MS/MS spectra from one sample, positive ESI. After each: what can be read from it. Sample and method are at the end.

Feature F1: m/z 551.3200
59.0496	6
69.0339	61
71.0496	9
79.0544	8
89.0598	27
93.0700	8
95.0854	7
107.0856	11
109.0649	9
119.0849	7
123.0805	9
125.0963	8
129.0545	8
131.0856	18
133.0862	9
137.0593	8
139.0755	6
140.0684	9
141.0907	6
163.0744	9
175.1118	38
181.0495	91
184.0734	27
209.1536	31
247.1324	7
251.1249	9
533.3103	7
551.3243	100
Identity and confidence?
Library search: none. Candidate ion formulas, none certain: C30H47O9+ (93% of fragment height). If C30H47O9+: assigned ions: 209.1536 C13H21O2+, 181.0495 C9H9O4+, 175.1118 C12H15O+, 69.0339 C4H5O+. It comes off at 2.7 min.

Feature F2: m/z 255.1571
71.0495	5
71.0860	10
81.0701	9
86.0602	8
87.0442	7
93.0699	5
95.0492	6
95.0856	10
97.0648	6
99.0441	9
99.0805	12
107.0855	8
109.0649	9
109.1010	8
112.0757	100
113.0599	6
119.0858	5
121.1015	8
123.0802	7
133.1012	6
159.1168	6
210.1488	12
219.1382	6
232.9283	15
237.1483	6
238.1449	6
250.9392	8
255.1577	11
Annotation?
Ion formula probably C14H23O4+. A better scan would help confirm this. Much of the strong signal is not assigned to this ion. It comes off at 2.7 min.

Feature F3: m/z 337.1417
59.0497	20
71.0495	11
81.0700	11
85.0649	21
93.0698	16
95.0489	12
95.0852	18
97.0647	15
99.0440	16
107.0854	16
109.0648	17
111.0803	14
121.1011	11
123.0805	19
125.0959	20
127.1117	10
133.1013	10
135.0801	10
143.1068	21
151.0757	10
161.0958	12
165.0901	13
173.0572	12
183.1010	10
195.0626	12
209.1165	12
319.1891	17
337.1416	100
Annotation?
Likely formula C19H22O4 ([M+Na]+, ion C19H22NaO4+). A better scan would help confirm this. (p = 0.76). It comes off at 2.7 min.

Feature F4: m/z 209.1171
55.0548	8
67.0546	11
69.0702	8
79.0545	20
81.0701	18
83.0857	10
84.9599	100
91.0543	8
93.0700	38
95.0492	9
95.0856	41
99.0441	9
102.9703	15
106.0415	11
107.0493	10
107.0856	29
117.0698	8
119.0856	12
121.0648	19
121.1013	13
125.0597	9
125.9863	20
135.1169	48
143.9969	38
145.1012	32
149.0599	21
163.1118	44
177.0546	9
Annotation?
Main product ions: 163.1118 C11H15O+, 135.1169 C10H15+, 95.0856 C7H11+, 93.0700 C7H9+. Composition C12H17O3+; not identified further. (p = 1.00). It comes off at 2.7 min.

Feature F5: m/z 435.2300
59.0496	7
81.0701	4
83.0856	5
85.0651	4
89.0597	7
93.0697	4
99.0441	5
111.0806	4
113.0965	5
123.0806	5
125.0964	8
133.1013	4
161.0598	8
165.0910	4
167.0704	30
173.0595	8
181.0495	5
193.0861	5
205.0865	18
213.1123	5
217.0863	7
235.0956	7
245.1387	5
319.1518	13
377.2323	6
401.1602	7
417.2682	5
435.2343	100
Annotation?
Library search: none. Formula: undetermined. By mass alone: 89.0597 C4H9O2+, 83.0856 C6H11+, 59.0496 C3H7O+. Often a marker: 89.0597 (polyethylene glycol unit); isomers are possible. It comes off at 2.7 min.

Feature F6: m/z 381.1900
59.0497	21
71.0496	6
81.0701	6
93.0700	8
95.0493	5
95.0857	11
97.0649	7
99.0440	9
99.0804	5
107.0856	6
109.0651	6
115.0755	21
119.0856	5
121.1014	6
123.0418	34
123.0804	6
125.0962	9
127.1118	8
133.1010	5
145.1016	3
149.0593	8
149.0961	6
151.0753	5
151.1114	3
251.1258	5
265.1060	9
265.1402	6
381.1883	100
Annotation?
Ion formula probably C18H30NaO7+. This ion alone may not settle the call. (p = 0.61). It comes off at 2.7 min.

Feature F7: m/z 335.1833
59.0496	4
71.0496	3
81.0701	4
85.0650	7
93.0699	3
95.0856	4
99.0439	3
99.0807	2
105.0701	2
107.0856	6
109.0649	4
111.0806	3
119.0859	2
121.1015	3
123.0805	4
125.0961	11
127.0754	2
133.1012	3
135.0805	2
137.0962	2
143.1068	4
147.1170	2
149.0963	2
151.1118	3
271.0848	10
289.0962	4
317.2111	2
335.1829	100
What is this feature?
Ion formula probably C17H28NaO5+. A better scan would help confirm this. (p = 0.74). It comes off at 2.7 min.

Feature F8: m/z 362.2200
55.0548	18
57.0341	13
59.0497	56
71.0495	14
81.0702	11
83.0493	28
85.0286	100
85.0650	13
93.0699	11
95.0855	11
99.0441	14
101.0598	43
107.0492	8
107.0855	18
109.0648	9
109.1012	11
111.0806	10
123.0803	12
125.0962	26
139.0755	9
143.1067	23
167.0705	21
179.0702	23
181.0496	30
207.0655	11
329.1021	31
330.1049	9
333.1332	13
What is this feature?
Ion formula probably C17H32NO7+. A better scan would help confirm this. (p = 0.65). It comes off at 2.7 min.
Structure candidates for C17H28O7 [M+NH4]+, most likely first: 18% Monic acid A, CC(=CC(=O)O)CC1OCC(CC2OC2C(C)C(C)O)C(O)C1O; 82% other

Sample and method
Organism or sample type: Homo sapiens
Acquired on: Q Exactive
Study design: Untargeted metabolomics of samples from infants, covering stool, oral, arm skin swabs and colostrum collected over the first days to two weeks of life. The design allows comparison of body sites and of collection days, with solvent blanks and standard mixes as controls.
Extract: ethanol-water (9:1)
Method: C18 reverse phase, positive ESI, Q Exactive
Time: day 7
Material: arm skin swab
